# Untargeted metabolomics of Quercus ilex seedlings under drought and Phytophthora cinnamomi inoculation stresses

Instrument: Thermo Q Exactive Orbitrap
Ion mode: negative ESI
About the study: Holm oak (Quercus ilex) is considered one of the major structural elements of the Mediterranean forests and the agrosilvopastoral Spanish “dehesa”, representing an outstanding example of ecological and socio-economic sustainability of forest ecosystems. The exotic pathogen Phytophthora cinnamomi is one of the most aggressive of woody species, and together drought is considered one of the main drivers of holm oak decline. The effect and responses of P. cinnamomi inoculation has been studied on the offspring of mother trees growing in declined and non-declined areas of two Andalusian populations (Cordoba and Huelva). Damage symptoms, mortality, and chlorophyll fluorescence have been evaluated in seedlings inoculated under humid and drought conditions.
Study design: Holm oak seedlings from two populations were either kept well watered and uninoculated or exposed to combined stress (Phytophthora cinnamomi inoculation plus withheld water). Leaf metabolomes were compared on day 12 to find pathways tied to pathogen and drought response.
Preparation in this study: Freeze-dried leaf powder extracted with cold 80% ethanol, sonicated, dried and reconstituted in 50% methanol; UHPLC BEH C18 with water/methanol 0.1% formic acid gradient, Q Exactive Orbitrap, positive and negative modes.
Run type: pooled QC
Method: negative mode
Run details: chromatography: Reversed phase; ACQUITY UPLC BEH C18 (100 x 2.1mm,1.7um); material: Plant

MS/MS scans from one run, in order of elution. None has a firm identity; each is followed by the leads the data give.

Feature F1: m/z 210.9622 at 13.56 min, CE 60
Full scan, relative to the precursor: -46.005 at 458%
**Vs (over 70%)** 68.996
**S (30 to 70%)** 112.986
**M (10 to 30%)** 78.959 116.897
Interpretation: Tentative composition C2H5NaO8P-. Another ion of the same compound would help confirm this.
Peak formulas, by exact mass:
- m/z 68.996 CH2NaO2-
- m/z 78.959 O3P-
- m/z 112.986 C2H2NaO4-

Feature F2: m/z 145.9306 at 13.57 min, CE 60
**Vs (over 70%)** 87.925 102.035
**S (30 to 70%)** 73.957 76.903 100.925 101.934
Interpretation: Likely inorganic or metal-containing ion.

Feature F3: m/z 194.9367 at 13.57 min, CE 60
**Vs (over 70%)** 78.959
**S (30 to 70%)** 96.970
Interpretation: Likely inorganic or metal-containing ion. The spectrum may be mixed.

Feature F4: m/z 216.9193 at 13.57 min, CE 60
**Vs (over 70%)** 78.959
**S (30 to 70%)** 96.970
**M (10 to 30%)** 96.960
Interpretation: Likely inorganic or metal-containing ion. The spectrum may be mixed.

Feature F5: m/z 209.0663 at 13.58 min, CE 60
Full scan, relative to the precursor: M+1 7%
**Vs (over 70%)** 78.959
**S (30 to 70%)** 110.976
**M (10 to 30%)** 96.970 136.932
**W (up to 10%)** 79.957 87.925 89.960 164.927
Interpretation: Ion formula C7H13O7-; adduct and structure open. Much of the strong signal is not assigned to this ion.

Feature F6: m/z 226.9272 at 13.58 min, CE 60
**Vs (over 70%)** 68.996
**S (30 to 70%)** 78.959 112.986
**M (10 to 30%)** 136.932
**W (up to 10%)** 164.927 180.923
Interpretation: Likely inorganic or metal-containing ion. The spectrum may be mixed.

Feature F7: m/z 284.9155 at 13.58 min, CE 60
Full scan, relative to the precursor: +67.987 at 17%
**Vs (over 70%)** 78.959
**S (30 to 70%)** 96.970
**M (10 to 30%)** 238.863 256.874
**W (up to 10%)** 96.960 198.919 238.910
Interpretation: Likely inorganic or metal-containing ion.

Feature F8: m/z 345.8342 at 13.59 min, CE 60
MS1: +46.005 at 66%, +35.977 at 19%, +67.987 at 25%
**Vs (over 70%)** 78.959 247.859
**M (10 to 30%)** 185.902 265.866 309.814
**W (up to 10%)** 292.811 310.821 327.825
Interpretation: Likely inorganic or metal-containing ion.
